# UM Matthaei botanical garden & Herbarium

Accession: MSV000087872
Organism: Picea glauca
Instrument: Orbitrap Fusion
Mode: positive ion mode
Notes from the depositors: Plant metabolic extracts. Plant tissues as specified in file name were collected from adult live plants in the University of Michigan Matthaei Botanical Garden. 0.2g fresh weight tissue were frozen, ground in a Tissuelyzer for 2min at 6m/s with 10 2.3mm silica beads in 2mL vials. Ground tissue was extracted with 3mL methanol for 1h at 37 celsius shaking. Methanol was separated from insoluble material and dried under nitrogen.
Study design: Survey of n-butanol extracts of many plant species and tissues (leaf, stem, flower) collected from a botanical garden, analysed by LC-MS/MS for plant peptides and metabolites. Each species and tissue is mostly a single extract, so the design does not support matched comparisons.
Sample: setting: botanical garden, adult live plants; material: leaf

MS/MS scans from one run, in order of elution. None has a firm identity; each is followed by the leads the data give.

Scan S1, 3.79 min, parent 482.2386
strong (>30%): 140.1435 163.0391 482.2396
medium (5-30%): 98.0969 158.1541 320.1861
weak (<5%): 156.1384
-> Candidate ion formulas, none certain: C24H36NO9+, score 0.88; C25H40NO4S2+, score 0.08. Under C24H36NO9+: fragments: 320.1861 C18H26NO4+, 163.0391 C9H7O3+, 158.1541 C9H20NO+. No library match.

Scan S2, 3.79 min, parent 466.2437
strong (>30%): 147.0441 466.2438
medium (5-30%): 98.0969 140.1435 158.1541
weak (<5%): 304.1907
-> Ion formula probably C24H36NO8+. Likely class: Organooxygen compounds. Confidence 0.89.
Peak formulas, by exact mass: 466.2438: C24H36NO8+ (precursor) | 158.1541: C9H20NO+ | 147.0441: C9H7O2+ | 140.1435: C9H18N+ | 98.0969: C6H12N+

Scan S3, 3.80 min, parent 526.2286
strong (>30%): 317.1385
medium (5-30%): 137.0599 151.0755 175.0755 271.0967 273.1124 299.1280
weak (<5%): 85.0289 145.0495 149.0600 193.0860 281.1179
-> [M+NH4]+ of C25H32O11; a weak lead is 4,7'-Epoxy-3'-methoxy-4',5,9,9'-lignanetetrol 9'-glucoside, COc1cc(C2Oc3c(O)cc(CCCO)cc3C2COC2OC(CO)C(O)C(O)C2O)ccc1O or something close to it. Likely class: 2-arylbenzofuran flavonoids. Confidence 0.52.
Candidates for C25H32O11 [M+NH4]+, with the chance of each: 4,7'-Epoxy-3'-methoxy-4',5,9,9'-lignanetetrol 9'-glucoside, COc1cc(C2Oc3c(O)cc(CCCO)cc3C2COC2OC(CO)C(O)C(O)C2O)ccc1O, p=0.28 | Massonianoside D, COc1cc(C2Oc3c(O)cc(CCCO)cc3C2CO)ccc1OC1OC(CO)C(O)C(O)C1O, p=0.04 | not listed, p=0.68
Peak formulas, by exact mass: 317.1385: C18H21O5+ | 299.1280: C18H19O4+ | 273.1124: C16H17O4+ | 271.0967: C16H15O4+ | 175.0755: C11H11O2+ | 151.0755: C9H11O2+ | 137.0599: C8H9O2+

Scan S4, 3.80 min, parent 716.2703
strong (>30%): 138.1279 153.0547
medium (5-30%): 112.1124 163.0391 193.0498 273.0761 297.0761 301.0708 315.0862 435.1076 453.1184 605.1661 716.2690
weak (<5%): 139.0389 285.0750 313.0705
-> By mass alone: 153.0547 C8H9O3+, 138.1279 C9H16N+, 112.1124 C7H14N+. Candidate ion formulas, none certain: C39H42NO12+, score 0.48. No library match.

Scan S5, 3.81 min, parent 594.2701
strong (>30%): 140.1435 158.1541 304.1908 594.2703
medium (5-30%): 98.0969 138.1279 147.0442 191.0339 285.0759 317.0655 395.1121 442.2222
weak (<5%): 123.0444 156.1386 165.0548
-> Likely formula C33H39NO9 ([M+H]+, ion C33H40NO9+). Confidence 0.77.
Peak formulas, by exact mass: 594.2703: C33H40NO9+ (precursor) | 442.2222: C25H32NO6+ | 395.1121: C22H19O7+ | 317.0655: C16H13O7+ | 304.1908: C18H26NO3+ | 285.0759: C16H13O5+ | 191.0339: C10H7O4+ | 158.1541: C9H20NO+ | 156.1386: C9H18NO+ | 147.0442: C9H7O2+ | 140.1435: C9H18N+ | 138.1279: C9H16N+ | 98.0969: C6H12N+

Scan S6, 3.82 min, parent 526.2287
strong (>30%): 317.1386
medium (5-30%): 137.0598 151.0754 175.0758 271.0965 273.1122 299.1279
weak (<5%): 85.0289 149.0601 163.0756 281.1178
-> [M+NH4]+ of C25H32O11; a weak lead is 4,7'-Epoxy-3'-methoxy-4',5,9,9'-lignanetetrol 9'-glucoside, COc1cc(C2Oc3c(O)cc(CCCO)cc3C2COC2OC(CO)C(O)C(O)C2O)ccc1O or something close to it. Likely class: 2-arylbenzofuran flavonoids. Confidence 0.52.
Candidates for C25H32O11 [M+NH4]+, with the chance of each: 4,7'-Epoxy-3'-methoxy-4',5,9,9'-lignanetetrol 9'-glucoside, COc1cc(C2Oc3c(O)cc(CCCO)cc3C2COC2OC(CO)C(O)C(O)C2O)ccc1O, p=0.28 | Massonianoside D, COc1cc(C2Oc3c(O)cc(CCCO)cc3C2CO)ccc1OC1OC(CO)C(O)C(O)C1O, p=0.04 | not listed, p=0.68
Peak formulas, by exact mass: 317.1386: C18H21O5+ | 299.1279: C18H19O4+ | 273.1122: C16H17O4+ | 271.0965: C16H15O4+ | 175.0758: C11H11O2+ | 151.0754: C9H11O2+ | 137.0598: C8H9O2+

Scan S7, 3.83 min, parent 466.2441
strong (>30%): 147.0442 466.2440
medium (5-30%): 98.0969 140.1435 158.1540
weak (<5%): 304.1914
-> Ion formula probably C24H36NO8+. Likely class: Organooxygen compounds. Confidence 0.89.
Peak formulas, by exact mass: 466.2440: C24H36NO8+ (precursor) | 158.1540: C9H20NO+ | 147.0442: C9H7O2+ | 140.1435: C9H18N+ | 98.0969: C6H12N+

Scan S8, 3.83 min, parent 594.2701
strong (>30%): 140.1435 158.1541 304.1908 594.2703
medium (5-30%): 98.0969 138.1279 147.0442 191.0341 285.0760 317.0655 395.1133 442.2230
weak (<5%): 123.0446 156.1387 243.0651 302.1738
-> Likely formula C33H39NO9 ([M+H]+, ion C33H40NO9+). Confidence 0.77.
Peak formulas, by exact mass: 594.2703: C33H40NO9+ (precursor) | 442.2230: C25H32NO6+ | 395.1133: C22H19O7+ | 317.0655: C16H13O7+ | 304.1908: C18H26NO3+ | 285.0760: C16H13O5+ | 191.0341: C10H7O4+ | 158.1541: C9H20NO+ | 156.1387: C9H18NO+ | 147.0442: C9H7O2+ | 140.1435: C9H18N+ | 138.1279: C9H16N+ | 98.0969: C6H12N+

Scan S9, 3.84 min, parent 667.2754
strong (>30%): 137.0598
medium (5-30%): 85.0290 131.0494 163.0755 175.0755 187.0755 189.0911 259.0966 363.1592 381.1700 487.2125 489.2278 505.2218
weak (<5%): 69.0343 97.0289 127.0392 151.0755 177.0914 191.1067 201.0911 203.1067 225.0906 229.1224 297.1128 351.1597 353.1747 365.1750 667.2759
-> Ion formula probably C36H43O12+. Confidence 0.79.
Peak formulas, by exact mass: 667.2759: C36H43O12+ (precursor) | 505.2218: C30H33O7+ | 489.2278: C30H33O6+ | 487.2125: C30H31O6+ | 381.1700: C23H25O5+ | 363.1592: C23H23O4+ | 353.1747: C22H25O4+ | 259.0966: C15H15O4+ | 229.1224: C15H17O2+ | 189.0911: C12H13O2+ | 187.0755: C12H11O2+ | 175.0755: C11H11O2+ | 163.0755: C10H11O2+ | 151.0755: C9H11O2+ | 137.0598: C8H9O2+ | 131.0494: C9H7O+ | 85.0290: C4H5O2+

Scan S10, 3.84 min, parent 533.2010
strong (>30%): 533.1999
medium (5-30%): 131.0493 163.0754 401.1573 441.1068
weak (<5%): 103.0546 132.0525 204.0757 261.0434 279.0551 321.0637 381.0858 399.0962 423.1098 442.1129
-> Ion formula C27H33O11+; adduct and structure open. This scan alone may not settle the call.

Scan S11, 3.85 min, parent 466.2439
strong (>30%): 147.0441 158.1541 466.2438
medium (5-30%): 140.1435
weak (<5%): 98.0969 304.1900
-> Ion formula probably C24H36NO8+. Likely class: Organooxygen compounds. Confidence 0.89.
Peak formulas, by exact mass: 466.2438: C24H36NO8+ (precursor) | 158.1541: C9H20NO+ | 147.0441: C9H7O2+ | 140.1435: C9H18N+ | 98.0969: C6H12N+

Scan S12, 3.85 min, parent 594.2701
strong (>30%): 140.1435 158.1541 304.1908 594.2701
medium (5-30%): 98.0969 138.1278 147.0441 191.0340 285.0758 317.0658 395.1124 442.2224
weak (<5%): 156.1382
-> Likely formula C33H39NO9 ([M+H]+, ion C33H40NO9+). Confidence 0.77.
Peak formulas, by exact mass: 594.2701: C33H40NO9+ (precursor) | 442.2224: C25H32NO6+ | 395.1124: C22H19O7+ | 317.0658: C16H13O7+ | 304.1908: C18H26NO3+ | 285.0758: C16H13O5+ | 191.0340: C10H7O4+ | 158.1541: C9H20NO+ | 156.1382: C9H18NO+ | 147.0441: C9H7O2+ | 140.1435: C9H18N+ | 138.1278: C9H16N+ | 98.0969: C6H12N+

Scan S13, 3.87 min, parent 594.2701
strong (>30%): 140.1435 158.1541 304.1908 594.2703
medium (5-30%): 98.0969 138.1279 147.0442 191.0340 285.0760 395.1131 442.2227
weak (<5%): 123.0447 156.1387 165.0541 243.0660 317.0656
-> Likely formula C33H39NO9 ([M+H]+, ion C33H40NO9+). Confidence 0.77.
Peak formulas, by exact mass: 594.2703: C33H40NO9+ (precursor) | 442.2227: C25H32NO6+ | 395.1131: C22H19O7+ | 317.0656: C16H13O7+ | 304.1908: C18H26NO3+ | 285.0760: C16H13O5+ | 191.0340: C10H7O4+ | 158.1541: C9H20NO+ | 156.1387: C9H18NO+ | 147.0442: C9H7O2+ | 140.1435: C9H18N+ | 138.1279: C9H16N+ | 98.0969: C6H12N+

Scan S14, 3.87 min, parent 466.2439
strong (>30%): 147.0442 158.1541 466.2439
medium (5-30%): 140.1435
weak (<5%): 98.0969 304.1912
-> Ion formula probably C24H36NO8+. Likely class: Organooxygen compounds. Confidence 0.89.
Peak formulas, by exact mass: 466.2439: C24H36NO8+ (precursor) | 158.1541: C9H20NO+ | 147.0442: C9H7O2+ | 140.1435: C9H18N+ | 98.0969: C6H12N+

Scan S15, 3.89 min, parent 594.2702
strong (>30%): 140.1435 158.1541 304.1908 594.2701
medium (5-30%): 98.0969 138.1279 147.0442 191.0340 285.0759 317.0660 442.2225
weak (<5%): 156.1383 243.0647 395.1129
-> Likely formula C33H39NO9 ([M+H]+, ion C33H40NO9+). Confidence 0.77.
Peak formulas, by exact mass: 594.2701: C33H40NO9+ (precursor) | 442.2225: C25H32NO6+ | 395.1129: C22H19O7+ | 317.0660: C16H13O7+ | 304.1908: C18H26NO3+ | 285.0759: C16H13O5+ | 191.0340: C10H7O4+ | 158.1541: C9H20NO+ | 156.1383: C9H18NO+ | 147.0442: C9H7O2+ | 140.1435: C9H18N+ | 138.1279: C9H16N+ | 98.0969: C6H12N+
